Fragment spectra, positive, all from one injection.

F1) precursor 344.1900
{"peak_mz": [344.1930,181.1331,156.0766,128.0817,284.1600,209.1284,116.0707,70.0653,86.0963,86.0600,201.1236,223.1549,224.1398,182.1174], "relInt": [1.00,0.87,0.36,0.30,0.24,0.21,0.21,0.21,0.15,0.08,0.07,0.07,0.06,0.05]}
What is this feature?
Small ions: 128.0817 C5H10N3O+, 116.0707 C5H10NO2+, 86.0963 C5H12N+, 86.0600 C4H8NO+, 70.0653 C4H8N+. Often a marker: 86.0963 (leucine or isoleucine immonium), 70.0653 (proline immonium); isomers are possible. tR 1.9 min.

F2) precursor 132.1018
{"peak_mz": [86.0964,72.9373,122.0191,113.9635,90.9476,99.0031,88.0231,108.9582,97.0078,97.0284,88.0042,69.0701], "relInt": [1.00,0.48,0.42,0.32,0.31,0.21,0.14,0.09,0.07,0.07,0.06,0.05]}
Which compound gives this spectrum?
Mass differences fit CH2O2 to 86.0964. C6H14NO2+; most likely C6H13NO2 as [M+H]+. No structure assigned. Some main peaks are unassigned, so the spectrum may be mixed. tR 2.0 min.

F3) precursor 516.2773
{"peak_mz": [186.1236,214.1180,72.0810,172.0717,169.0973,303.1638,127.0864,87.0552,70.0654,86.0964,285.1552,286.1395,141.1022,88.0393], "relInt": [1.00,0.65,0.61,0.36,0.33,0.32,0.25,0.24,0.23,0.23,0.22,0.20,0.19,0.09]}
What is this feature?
Small ions: 169.0973 C8H13N2O2+, 141.1022 C7H13N2O+, 127.0864 C6H11N2O+, 88.0393 C3H6NO2+, 87.0552 C3H7N2O+, 86.0964 C5H12N+, 72.0810 C4H10N+, 70.0654 C4H8N+. Often a marker: 86.0964 (leucine or isoleucine immonium), 70.0654 (proline immonium); isomers are possible. tR 2.0 min.

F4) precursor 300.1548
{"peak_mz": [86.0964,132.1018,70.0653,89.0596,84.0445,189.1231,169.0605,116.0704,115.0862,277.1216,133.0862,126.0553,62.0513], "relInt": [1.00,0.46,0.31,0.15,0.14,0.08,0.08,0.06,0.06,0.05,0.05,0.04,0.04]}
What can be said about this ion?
Best ion formula, uncertain: C13H22N3O5+. This spectrum alone may not be enough to confirm it. (p = 0.76). tR 2.1 min.

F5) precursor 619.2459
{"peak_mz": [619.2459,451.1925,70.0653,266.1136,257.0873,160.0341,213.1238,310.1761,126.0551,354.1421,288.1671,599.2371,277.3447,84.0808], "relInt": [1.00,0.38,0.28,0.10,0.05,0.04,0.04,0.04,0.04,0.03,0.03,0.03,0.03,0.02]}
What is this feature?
Small ions: 126.0551 C6H8NO2+, 84.0808 C5H10N+, 70.0653 C4H8N+. Often a marker: 70.0653 (proline immonium); isomers are possible. Ranked ion formulas (unconfirmed): C28H40N2NaO12+ (score 0.24, explains 79%). tR 2.1 min.

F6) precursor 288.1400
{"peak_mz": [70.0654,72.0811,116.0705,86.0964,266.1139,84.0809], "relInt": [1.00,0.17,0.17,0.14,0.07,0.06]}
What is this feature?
Small ions: 116.0705 C5H10NO2+, 86.0964 C5H12N+, 84.0809 C5H10N+, 72.0811 C4H10N+, 70.0654 C4H8N+. Often a marker: 70.0654 (proline immonium); isomers are possible. tR 2.1 min.

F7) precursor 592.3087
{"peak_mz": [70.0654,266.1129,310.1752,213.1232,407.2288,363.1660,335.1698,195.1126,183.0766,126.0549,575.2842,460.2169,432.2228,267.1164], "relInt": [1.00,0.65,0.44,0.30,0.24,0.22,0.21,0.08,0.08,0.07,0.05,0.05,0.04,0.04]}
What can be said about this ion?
C27H42N7O8+; most likely C27H38N6O8 as [M+NH4]+. No structure assigned. This ion alone may not settle the call. (p = 0.89). tR 2.1 min.

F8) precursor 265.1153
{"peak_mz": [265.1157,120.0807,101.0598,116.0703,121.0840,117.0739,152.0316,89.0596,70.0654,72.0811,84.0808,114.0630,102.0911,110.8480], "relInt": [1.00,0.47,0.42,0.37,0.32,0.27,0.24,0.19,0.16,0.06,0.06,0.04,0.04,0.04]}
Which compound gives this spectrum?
C11H18N2NaO4+; most likely C11H18N2O4 as [M+Na]+. No structure assigned. Class: Carboxylic acids and derivatives. This ion alone may not settle the call. (p = 0.80). tR 2.2 min.

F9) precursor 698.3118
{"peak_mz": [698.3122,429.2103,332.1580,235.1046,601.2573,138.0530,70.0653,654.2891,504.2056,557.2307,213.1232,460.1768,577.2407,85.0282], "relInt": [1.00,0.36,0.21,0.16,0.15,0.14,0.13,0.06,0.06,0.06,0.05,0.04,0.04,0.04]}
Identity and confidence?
Best ion formula, uncertain: C31H45N7NaO10+. This ion alone may not settle the call. (p = 0.72). tR 2.2 min.

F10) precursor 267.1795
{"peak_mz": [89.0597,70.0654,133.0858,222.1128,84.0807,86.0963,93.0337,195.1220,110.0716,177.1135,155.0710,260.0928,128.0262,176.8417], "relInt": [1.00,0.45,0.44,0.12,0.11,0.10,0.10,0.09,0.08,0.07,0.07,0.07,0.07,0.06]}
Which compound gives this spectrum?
Small ions: 133.0858 C6H13O3+, 93.0337 C6H5O+, 89.0597 C4H9O2+, 86.0963 C5H12N+, 84.0807 C5H10N+, 70.0654 C4H8N+. Often a marker: 133.0858 (polyethylene glycol unit), 89.0597 (polyethylene glycol unit), 70.0654 (proline immonium); isomers are possible. tR 2.2 min.

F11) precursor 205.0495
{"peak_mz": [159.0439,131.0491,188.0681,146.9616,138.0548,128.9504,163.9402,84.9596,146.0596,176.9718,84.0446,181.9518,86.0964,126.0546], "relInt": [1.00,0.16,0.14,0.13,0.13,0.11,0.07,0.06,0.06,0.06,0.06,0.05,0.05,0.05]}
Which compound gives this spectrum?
Mass differences fit CH2O2 to 159.0439, C2H2O3 to 131.0491. C11H9O4+; most likely C11H8O4 as [M+H]+. No structure assigned. (p = 0.84). tR 2.2 min.

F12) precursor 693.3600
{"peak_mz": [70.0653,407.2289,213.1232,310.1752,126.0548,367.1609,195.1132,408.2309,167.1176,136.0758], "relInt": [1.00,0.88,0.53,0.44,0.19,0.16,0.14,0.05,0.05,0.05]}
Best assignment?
Small ions: 126.0548 C6H8NO2+, 70.0653 C4H8N+. Often a marker: 70.0653 (proline immonium); isomers are possible. tR 2.2 min.

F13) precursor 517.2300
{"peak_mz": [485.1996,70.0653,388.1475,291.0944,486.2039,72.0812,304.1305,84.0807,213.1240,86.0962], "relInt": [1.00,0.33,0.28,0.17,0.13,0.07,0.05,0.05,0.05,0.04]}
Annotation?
Small ions: 84.0807 C5H10N+, 72.0812 C4H10N+, 70.0653 C4H8N+. Often a marker: 70.0653 (proline immonium); isomers are possible. tR 2.2 min.

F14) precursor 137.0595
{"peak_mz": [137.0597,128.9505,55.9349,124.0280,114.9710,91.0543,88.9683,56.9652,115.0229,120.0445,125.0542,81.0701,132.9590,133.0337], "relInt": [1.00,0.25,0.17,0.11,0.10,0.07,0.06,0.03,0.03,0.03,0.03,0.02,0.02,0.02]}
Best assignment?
Mass differences fit CH2O2 to 91.0543. Best ion formula, uncertain: C8H9O2+. This spectrum alone may not be enough to confirm it. tR 2.3 min.

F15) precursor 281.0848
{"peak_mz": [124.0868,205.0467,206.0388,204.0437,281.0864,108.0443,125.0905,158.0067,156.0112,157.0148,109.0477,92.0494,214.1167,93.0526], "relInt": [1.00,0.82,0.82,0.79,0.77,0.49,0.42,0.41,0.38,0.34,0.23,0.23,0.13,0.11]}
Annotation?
Small ions: 124.0868 C6H10N3+. tR 2.3 min.

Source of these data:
Organism: Homo sapiens
MS platform: Q Exactive
Study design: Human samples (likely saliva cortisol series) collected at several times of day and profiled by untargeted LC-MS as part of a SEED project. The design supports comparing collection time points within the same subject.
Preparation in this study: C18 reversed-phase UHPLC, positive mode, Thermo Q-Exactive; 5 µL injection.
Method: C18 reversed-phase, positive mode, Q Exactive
Time: 19:00
Title: SEED - - part 1 Jan 2018
Keywords: SEED, Human
